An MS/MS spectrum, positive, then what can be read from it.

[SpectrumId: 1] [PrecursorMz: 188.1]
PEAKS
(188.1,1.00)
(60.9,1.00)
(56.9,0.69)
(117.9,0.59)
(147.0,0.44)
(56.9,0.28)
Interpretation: Reads as inorganic or metal-containing ion. A better scan would help confirm this. (p = 0.78). Elutes at 1.2 min.

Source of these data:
Instrument: ABI Sciex 5600 TripleTOF
Run type: standard
Sample: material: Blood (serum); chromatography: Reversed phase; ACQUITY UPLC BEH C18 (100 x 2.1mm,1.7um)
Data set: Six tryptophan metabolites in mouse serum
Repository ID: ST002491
